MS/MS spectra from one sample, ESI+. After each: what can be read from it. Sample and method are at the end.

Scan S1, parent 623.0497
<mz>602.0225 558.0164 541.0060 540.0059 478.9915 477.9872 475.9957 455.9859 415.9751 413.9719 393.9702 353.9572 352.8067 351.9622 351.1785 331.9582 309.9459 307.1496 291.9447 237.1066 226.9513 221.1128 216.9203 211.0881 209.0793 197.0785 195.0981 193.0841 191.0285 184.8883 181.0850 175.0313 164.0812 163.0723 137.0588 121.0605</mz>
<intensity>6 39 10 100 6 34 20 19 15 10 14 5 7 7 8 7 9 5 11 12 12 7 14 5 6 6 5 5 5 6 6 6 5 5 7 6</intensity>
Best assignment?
Reads as inorganic or metal-containing ion. This scan alone may not settle the call. Confidence 0.68. Retention 10.2 min.

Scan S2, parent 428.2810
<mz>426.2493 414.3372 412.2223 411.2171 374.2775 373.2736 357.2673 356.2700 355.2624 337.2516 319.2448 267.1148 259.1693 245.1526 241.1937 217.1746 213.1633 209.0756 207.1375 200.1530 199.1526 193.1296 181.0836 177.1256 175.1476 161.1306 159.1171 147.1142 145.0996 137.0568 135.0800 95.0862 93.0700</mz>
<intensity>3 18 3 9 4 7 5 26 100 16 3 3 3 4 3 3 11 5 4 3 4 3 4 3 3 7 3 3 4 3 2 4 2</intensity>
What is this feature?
Ion formula probably C26H38NO4+. Another ion of the same compound would help confirm this. Confidence 0.55. Retention 4.8 min.
Fragment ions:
- 95.0862: C7H11+
- 161.1306: C12H17+
- 207.1375: C13H19O2+
- 213.1633: C16H21+
- 337.2516: C24H33O+ (C2H5NO3 lost)
- 355.2624: C24H35O2+ (C2H3NO2 lost)
- 373.2736: C24H37O3+ (C2HNO lost)

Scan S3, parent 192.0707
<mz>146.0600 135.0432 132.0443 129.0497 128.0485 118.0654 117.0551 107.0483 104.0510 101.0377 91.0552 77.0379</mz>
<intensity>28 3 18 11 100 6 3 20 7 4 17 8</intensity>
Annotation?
Reads as calcium adduct ion (CaC7H12N4+). Confidence 0.59. Retention 3.3 min.

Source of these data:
Species: Homo sapiens
MS platform: maXis
Preparation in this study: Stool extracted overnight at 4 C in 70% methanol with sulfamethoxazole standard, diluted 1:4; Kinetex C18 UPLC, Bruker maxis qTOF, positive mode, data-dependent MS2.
Clinical group: healthy
Material: feces
Study: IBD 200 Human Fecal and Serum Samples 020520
Tags: human, fecal, IBD
